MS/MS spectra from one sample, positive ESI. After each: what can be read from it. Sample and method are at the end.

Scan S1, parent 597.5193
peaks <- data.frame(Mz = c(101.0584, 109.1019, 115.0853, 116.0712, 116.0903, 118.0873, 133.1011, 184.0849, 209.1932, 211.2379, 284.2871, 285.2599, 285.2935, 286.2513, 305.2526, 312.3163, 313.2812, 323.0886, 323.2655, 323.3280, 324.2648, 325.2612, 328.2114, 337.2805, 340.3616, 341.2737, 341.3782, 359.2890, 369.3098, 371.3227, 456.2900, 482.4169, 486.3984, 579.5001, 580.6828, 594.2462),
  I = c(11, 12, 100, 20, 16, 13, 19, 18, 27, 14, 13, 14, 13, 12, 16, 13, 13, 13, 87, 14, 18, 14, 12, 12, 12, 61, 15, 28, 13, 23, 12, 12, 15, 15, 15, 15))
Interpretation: Fragments with one fitting formula: 133.1011 C10H13+, 116.0712 C5H10NO2+, 115.0853 C5H11N2O+. Formula: undetermined. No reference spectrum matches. Eluted at 573 s.

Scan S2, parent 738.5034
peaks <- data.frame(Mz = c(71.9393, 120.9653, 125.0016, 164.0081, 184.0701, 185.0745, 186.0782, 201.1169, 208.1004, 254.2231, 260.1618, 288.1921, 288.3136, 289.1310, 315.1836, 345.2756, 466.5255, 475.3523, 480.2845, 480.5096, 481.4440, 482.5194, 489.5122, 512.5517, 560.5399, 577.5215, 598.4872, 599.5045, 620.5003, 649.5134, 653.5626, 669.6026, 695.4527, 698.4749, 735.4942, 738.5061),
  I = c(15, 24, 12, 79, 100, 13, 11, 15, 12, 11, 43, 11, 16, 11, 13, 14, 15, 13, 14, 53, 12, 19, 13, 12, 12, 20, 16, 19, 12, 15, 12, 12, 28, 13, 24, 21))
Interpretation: Fragments: 599.5045 C39H67O4+, 480.5096 C32H66NO+, 345.2756 C23H37O2+, 260.1618 C16H22NO2+. Ion formula probably C41H73NO8P+. Eluted at 650 s.

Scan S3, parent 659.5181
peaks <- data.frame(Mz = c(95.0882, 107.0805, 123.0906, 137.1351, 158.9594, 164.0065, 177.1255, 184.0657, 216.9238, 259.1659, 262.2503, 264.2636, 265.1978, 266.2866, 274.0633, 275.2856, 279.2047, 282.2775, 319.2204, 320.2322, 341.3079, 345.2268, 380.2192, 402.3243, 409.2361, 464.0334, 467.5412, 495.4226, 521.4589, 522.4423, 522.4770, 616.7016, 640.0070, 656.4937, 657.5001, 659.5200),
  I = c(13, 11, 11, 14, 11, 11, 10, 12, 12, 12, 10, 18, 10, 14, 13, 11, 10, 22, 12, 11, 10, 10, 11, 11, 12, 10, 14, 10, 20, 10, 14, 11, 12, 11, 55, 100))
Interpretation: Fragments with one fitting formula: 123.0906 C7H11N2+, 107.0805 C3H11N2O2+. Formula: undetermined. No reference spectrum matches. Eluted at 656 s.

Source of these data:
Species: Homo sapiens
Mass spectrometer: maXis
Clinical group: cystic fibrosis
Treatment: culture in medium at set pH
Material: cystic fibrosis sputum
Dose: pH 7.5
Project: WinCF pH Experiment Dec 2015
Keywords: Cystic Fibrosis
